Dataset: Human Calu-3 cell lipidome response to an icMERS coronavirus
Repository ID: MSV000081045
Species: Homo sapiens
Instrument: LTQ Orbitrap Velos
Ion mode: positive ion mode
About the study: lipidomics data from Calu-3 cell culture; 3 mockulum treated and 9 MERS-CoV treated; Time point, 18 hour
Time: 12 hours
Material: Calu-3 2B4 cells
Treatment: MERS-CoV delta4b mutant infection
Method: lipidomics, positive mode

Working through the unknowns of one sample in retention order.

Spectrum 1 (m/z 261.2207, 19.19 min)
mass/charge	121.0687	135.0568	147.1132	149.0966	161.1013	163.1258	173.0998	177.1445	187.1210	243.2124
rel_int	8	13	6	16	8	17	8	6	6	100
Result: Ion formula C18H29O+; adduct and structure open. This scan alone may not settle the call.

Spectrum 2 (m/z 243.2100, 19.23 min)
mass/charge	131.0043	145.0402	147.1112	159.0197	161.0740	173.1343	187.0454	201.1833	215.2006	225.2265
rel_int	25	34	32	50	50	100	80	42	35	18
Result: Ion formula C18H27+; adduct and structure open. This scan alone may not settle the call. Some main peaks are unassigned, so the spectrum may be mixed.

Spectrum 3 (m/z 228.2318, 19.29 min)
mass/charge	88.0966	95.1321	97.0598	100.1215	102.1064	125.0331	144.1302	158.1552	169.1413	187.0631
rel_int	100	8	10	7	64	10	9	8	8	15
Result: Best ion formula, uncertain: C14H30NO+. This scan alone may not settle the call. Some main peaks are unassigned, so the spectrum may be mixed.

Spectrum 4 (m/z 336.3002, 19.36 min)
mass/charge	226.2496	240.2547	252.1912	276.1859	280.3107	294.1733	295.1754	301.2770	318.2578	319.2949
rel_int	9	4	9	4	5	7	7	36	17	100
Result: Best ion formula, uncertain: C20H38N3O+. This scan alone may not settle the call. Some main peaks are unassigned, so the spectrum may be mixed.

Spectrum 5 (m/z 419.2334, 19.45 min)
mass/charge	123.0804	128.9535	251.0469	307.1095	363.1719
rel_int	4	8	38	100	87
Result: Precursor loses C4H8 to 363.1719. [M+H]+ of C24H35O4P; a weak lead is CC(C)(C)c1ccc(OP(=O)(O)Oc2ccccc2C(C)(C)C)c(C(C)(C)C)c1 or something close to it. Confidence 0.50.
Chance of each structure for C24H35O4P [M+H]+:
  CC(C)(C)c1ccc(OP(=O)(O)Oc2ccccc2C(C)(C)C)c(C(C)(C)C)c1, p=0.13
  CC(C)(C)c1ccc(OP(=O)(O)Oc2ccc(C(C)(C)C)cc2C(C)(C)C)cc1 (in silico), p=0.05
  not listed, p=0.82

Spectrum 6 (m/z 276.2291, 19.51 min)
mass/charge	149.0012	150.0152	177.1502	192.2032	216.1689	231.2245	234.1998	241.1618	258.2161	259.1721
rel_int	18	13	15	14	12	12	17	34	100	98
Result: Ion formula C16H31NNaO+; adduct and structure open. Another ion of the same compound would help confirm this. Some main peaks are unassigned, so the spectrum may be mixed.

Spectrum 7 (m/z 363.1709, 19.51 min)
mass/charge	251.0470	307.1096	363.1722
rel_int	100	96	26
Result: Precursor loses C4H8 to 307.1096. Ion C20H28O4P+, likely [M+H]+ of C20H27O4P; structure open. Confidence 0.72.
Chance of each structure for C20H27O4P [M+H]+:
  bis(4-tert-butylphenyl) hydrogen phosphate, CC(C)(C)c1ccc(OP(=O)(O)Oc2ccc(C(C)(C)C)cc2)cc1, p=0.28
  bis(2-tert-butylphenyl) hydrogen phosphate, CC(C)(C)c1ccccc1OP(=O)(O)Oc1ccccc1C(C)(C)C, p=0.08
  not listed, p=0.64

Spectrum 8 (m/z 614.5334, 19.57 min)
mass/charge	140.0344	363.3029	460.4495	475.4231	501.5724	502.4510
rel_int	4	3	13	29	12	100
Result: Best ion formula, uncertain: C36H72NO6+. This scan alone may not settle the call.

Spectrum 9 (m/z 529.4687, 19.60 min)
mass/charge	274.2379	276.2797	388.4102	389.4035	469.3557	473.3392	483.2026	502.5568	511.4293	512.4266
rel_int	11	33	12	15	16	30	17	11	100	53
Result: Best ion formula, uncertain: C32H62N2NaO2+. Another ion of the same compound would help confirm this.

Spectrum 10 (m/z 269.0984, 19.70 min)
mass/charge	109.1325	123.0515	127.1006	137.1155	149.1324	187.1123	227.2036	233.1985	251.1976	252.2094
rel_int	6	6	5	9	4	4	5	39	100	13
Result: Best ion formula, uncertain: C17H17OS+. This scan alone may not settle the call. Some main peaks are unassigned, so the spectrum may be mixed.

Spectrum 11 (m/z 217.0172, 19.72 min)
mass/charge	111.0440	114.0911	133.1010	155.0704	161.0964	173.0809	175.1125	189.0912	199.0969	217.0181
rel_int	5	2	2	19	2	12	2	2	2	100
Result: Low-mass fragments fit 111.0440 C6H7O2+.

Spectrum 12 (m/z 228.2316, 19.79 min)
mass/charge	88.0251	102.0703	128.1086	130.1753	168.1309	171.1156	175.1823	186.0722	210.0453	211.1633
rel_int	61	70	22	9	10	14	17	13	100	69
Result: Best ion formula, uncertain: C14H30NO+. This scan alone may not settle the call. Some main peaks are unassigned, so the spectrum may be mixed.

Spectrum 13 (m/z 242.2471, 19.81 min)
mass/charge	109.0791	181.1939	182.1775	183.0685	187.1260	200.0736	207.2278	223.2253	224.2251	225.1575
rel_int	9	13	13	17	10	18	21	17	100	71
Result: Best ion formula, uncertain: C15H32NO+. This scan alone may not settle the call. Some main peaks are unassigned, so the spectrum may be mixed.

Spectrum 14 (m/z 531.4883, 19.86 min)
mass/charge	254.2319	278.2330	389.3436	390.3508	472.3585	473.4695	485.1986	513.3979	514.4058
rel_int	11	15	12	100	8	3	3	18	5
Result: Best ion formula, uncertain: C34H63N2O2+. This scan alone may not settle the call. Confidence 0.61.

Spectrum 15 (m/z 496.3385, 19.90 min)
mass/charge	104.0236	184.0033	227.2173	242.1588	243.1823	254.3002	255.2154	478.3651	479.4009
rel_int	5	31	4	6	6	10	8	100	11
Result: Best ion formula, uncertain: C24H51NO7P+. This scan alone may not settle the call. Some main peaks are unassigned, so the spectrum may be mixed.

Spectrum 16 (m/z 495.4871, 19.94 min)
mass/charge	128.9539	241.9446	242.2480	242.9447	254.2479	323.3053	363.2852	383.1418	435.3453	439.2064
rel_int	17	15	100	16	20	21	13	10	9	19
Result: Best ion formula, uncertain: C31H63N2O2+. This scan alone may not settle the call. Confidence 0.79.
Chance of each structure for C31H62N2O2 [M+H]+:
  N-[(pentadecanoylamino)methyl]pentadecanamide, CCCCCCCCCCCCCCC(=O)NCNC(=O)CCCCCCCCCCCCCC, p=0.17
  not listed, p=0.83

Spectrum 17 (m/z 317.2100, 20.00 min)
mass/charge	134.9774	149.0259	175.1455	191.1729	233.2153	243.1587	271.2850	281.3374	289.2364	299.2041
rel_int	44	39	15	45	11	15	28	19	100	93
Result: Best ion formula, uncertain: C20H29O3+. Some main peaks are unassigned, so the spectrum may be mixed.

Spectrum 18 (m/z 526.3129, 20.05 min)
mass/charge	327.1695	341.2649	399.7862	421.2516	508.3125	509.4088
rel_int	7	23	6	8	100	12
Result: Best ion formula, uncertain: C24H49NO9P+. This scan alone may not settle the call. Some main peaks are unassigned, so the spectrum may be mixed.

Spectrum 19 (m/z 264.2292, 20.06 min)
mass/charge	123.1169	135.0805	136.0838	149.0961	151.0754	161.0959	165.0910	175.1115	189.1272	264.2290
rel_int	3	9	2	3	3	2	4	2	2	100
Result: Best ion formula, uncertain: C15H31NNaO+. Another ion of the same compound would help confirm this.

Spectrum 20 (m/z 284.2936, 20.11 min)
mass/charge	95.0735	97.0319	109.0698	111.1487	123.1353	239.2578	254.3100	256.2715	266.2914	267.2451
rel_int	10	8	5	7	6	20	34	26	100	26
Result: Best ion formula, uncertain: C18H38NO+. Some main peaks are unassigned, so the spectrum may be mixed.

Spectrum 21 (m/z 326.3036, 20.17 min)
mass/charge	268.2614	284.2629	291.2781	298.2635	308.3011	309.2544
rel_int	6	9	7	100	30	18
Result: Best ion formula, uncertain: C20H40NO2+. Some main peaks are unassigned, so the spectrum may be mixed.

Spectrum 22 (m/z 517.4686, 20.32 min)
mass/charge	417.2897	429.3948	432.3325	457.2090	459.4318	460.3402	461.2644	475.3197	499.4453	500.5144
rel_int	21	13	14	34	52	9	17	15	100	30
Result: Best ion formula, uncertain: C31H62N2NaO2+. Another ion of the same compound would help confirm this. Some main peaks are unassigned, so the spectrum may be mixed.

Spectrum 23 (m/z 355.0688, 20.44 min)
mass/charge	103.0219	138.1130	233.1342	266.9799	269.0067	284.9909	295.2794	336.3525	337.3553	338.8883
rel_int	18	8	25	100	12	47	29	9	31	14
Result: Reads as siloxane background ion. This scan alone may not settle the call. Confidence 0.93.

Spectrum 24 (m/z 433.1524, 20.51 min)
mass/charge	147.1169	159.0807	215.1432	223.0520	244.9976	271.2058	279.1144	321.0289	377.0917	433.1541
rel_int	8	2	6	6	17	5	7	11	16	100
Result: Precursor loses C4H8 to 377.0917. Low-mass fragments fit 147.1169 C11H15+. Formula candidates: C24H27NaO4P+, score 0.12.

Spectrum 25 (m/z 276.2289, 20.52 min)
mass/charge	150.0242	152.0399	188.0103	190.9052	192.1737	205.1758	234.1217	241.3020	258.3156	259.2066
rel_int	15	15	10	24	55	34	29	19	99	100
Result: Best ion formula, uncertain: C16H31NNaO+. Another ion of the same compound would help confirm this. Some main peaks are unassigned, so the spectrum may be mixed.

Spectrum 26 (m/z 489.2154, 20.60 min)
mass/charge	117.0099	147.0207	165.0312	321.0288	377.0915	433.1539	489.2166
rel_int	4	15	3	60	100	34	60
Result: Precursor loses C4H8 to 433.1539. Formula candidates: C23H39O7P2+, score 0.33.

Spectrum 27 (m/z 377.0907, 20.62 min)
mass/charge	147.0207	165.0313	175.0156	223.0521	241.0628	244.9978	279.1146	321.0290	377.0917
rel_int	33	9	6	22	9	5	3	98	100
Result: Reads as metal adduct ion. Confidence 0.66.

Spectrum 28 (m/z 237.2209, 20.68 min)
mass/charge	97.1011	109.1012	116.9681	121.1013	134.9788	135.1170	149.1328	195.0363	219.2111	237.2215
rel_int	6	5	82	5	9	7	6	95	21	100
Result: Precursor loses H2O to 219.2111. Ion formula C16H29O+; adduct and structure open. Some main peaks are unassigned, so the spectrum may be mixed.

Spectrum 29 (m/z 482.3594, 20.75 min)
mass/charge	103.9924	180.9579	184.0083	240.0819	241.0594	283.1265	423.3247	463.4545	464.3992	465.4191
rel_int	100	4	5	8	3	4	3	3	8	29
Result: Ion formula C24H53NO6P+; adduct and structure open. This scan alone may not settle the call. Some main peaks are unassigned, so the spectrum may be mixed.

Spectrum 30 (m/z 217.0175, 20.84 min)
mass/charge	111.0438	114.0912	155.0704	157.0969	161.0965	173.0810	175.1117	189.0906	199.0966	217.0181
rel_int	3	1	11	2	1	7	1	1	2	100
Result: Not annotated.

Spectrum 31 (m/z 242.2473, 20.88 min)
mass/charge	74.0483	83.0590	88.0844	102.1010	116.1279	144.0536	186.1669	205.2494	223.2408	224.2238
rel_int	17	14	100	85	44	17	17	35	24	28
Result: Best ion formula, uncertain: C15H32NO+. This scan alone may not settle the call. Some main peaks are unassigned, so the spectrum may be mixed.

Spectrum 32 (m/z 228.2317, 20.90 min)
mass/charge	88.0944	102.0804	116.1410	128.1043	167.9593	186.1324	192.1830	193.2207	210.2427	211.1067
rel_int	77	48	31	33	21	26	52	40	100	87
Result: Best ion formula, uncertain: C14H30NO+. Some main peaks are unassigned, so the spectrum may be mixed.

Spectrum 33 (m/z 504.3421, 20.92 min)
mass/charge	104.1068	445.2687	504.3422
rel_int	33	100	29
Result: Ion C24H52NNaO6P+, likely [M+Na]+ of C24H52NO6P; structure open. Likely class: Glycerophospholipids. Confidence 0.99.

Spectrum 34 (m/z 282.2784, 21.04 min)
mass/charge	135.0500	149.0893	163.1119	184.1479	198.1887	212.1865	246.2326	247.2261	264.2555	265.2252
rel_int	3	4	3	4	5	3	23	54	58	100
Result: Best ion formula, uncertain: C18H36NO+. Some main peaks are unassigned, so the spectrum may be mixed.
